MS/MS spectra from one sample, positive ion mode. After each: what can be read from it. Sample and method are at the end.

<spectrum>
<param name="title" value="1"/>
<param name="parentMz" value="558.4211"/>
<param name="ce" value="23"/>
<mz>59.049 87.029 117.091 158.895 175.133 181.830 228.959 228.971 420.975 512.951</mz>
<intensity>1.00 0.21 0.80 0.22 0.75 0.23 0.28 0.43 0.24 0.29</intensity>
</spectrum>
Tentatively PPG (9), CC(O)COC(C)COC(C)COC(C)COC(C)COC(C)COC(C)COC(C)COC(C)CO (C27H56O10, [M+NH4]+). Likely class: Organooxygen compounds. This scan alone may not settle the call. Elutes at 157 s.
Peak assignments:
  59.049 C3H7O+
  117.091 C6H13O2+
  175.133 C9H19O3+
Structure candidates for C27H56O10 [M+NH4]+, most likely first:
  0.65 PPG (9), CC(O)COC(C)COC(C)COC(C)COC(C)COC(C)COC(C)COC(C)COC(C)CO
  0.35 not listed

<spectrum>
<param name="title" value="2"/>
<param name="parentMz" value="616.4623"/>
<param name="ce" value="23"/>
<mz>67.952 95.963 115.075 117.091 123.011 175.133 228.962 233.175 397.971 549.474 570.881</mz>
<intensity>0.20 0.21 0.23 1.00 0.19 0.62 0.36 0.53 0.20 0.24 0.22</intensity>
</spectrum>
[M+NH4]+ of C30H62O11; a weak lead is PPG (10), CC(O)COC(C)COC(C)COC(C)COC(C)COC(C)COC(C)COC(C)COC(C)COC(C)CO or something close to it. Likely class: Organooxygen compounds. The spectrum may be mixed. Elutes at 157 s.
Peak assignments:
  115.075 C6H11O2+
  117.091 C6H13O2+
  175.133 C9H19O3+
  233.175 C12H25O4+
Structure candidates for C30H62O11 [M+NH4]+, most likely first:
  0.36 PPG (10), CC(O)COC(C)COC(C)COC(C)COC(C)COC(C)COC(C)COC(C)COC(C)COC(C)CO
  0.64 not listed

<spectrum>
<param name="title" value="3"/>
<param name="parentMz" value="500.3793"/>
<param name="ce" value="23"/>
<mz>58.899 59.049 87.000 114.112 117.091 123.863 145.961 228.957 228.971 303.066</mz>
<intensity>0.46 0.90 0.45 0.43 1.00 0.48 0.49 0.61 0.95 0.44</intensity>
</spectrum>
Best ion formula, uncertain: C24H54NO9+. This scan alone may not settle the call. Elutes at 153 s.

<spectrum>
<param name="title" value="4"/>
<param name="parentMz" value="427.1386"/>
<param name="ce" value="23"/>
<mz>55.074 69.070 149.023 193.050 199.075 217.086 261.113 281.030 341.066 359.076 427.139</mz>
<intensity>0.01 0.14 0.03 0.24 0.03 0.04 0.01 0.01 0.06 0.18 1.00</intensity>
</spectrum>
C23H23O8+; most likely C23H22O8 as [M+H]+. No structure assigned. Elutes at 154 s.
Peak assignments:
  69.070 C5H9+
  149.023 C8H5O3+
  193.050 C10H9O4+
  199.075 C13H11O2+
  217.086 C13H13O3+
  261.113 C15H17O4+ (C8H6O4 lost)
  341.066 C18H13O7+ (C5H10O lost)
  359.076 C18H15O8+ (C5H8 lost)
  427.139 C23H23O8+ (precursor)

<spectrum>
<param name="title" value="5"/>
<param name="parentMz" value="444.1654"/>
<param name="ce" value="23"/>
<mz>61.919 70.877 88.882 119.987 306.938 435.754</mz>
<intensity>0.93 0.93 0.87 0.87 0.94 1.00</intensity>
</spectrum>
Best ion formula, uncertain: C23H26NO8+. Another ion of the same compound would help confirm this. Some main peaks are unassigned, so the spectrum may be mixed. Elutes at 154 s.

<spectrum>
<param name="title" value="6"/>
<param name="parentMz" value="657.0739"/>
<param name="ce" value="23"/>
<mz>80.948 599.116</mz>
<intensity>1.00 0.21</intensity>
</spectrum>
Reads as inorganic or metal-containing ion. This scan alone may not settle the call. Elutes at 161 s.

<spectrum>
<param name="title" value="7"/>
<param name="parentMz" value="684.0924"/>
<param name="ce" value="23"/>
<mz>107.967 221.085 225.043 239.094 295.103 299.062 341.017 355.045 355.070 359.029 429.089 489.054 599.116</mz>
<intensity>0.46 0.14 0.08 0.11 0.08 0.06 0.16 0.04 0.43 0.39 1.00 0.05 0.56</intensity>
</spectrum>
Reads as siloxane background ion. The spectrum may be mixed. Elutes at 153 s.

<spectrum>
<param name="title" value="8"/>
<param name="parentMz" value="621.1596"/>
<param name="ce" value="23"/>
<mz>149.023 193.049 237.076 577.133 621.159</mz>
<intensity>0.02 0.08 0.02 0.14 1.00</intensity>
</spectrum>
Formula candidates: C32H29O13+ 0.84. If right, neutral C32H28O13, [M+H]+. If C32H29O13+: main product ions: 577.133 C30H25O12+, 237.076 C12H13O5+, 193.049 C10H9O4+, 149.023 C8H5O3+. Elutes at 153 s.

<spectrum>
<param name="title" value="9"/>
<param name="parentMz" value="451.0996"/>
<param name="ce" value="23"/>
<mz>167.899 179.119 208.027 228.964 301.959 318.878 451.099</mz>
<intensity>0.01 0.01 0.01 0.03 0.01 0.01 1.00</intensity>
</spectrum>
Best ion formula, uncertain: C22H20NaO9+. Another ion of the same compound would help confirm this. Elutes at 156 s.

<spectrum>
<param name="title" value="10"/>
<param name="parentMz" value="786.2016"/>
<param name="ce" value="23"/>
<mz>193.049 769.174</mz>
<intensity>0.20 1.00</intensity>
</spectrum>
[M+NH4]+ of C40H32O16, probably O=C1OCCOC(=O)c2ccc(cc2)C(=O)OCCOC(=O)c2ccc(cc2)C(=O)OCCOC(=O)c2ccc(cc2)C(=O)OCCOC(=O)c2ccc1cc2. Elutes at 153 s.
Peak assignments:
  193.049 C10H9O4+
  769.174 C40H33O16+ (NH3 lost)
Structure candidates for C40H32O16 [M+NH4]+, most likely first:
  0.72 O=C1OCCOC(=O)c2ccc(cc2)C(=O)OCCOC(=O)c2ccc(cc2)C(=O)OCCOC(=O)c2ccc(cc2)C(=O)OCCOC(=O)c2ccc1cc2
  0.28 not listed

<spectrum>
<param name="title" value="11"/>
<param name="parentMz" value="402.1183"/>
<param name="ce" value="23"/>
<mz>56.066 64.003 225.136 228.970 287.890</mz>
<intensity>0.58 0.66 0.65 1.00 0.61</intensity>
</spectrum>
Best ion formula, uncertain: C20H20NO8+. Another ion of the same compound would help confirm this. Some main peaks are unassigned, so the spectrum may be mixed. Elutes at 154 s.

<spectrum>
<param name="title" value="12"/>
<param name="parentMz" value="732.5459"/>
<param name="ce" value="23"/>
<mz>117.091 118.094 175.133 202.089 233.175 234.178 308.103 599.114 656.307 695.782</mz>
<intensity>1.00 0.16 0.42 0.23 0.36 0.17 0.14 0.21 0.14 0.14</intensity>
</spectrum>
[M+NH4]+ of C36H74O13, probably PPG (12), CC(O)COC(C)COC(C)COC(C)COC(C)COC(C)COC(C)COC(C)COC(C)COC(C)COC(C)COC(C)CO. Elutes at 161 s.
Peak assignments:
  117.091 C6H13O2+
  175.133 C9H19O3+
  233.175 C12H25O4+
Structure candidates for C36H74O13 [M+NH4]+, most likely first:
  0.85 PPG (12), CC(O)COC(C)COC(C)COC(C)COC(C)COC(C)COC(C)COC(C)COC(C)COC(C)COC(C)COC(C)CO
  0.15 not listed

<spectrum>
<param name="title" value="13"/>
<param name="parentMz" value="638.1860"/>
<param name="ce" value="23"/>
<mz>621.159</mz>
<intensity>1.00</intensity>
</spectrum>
Formula candidates: C32H32NO13+ 0.81. If right, neutral C32H28O13, [M+NH4]+. Mass differences fit NH3 to 621.159. Elutes at 160 s.

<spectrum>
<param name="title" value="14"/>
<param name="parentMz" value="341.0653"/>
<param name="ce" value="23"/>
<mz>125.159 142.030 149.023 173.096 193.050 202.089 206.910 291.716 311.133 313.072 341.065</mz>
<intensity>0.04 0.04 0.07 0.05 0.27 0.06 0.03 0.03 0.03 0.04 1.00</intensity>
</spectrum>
Composition C18H13O7+; not identified further. This scan alone may not settle the call. Elutes at 154 s.
Peak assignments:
  149.023 C8H5O3+ (C10H8O4 lost)
  193.050 C10H9O4+ (C8H4O3 lost)
  341.065 C18H13O7+ (precursor)
Structure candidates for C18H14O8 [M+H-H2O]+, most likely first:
  0.31 O=C(O)c1ccccc1C(=O)OCCOC(=O)c1ccccc1C(=O)O
  0.69 not listed

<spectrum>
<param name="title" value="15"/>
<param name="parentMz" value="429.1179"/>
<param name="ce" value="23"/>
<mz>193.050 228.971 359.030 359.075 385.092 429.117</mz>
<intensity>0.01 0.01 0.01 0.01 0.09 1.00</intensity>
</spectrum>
Reads as siloxane background ion. This scan alone may not settle the call. Elutes at 160 s.

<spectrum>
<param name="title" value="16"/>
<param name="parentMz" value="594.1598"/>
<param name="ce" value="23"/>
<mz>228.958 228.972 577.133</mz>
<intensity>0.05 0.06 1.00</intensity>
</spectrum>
Best ion formula, uncertain: C30H28NO12+. This scan alone may not settle the call. Elutes at 159 s.
Peak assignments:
  577.133 C30H25O12+ (NH3 lost)

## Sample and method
Organism or sample type: Homo sapiens
Acquired on: Thermo Orbitrap Exploris 240
Sample: strain: HFF-hTERT fibroblasts; time: 72 hours post infection; treatment: mock infection; material: cultured fibroblast cells; chromatography: Reversed phase; Phenomenex Kinetex C18 (100 x 2.1mm,2.6um); sample source: Primary human fibroblast cells (HFF)
Data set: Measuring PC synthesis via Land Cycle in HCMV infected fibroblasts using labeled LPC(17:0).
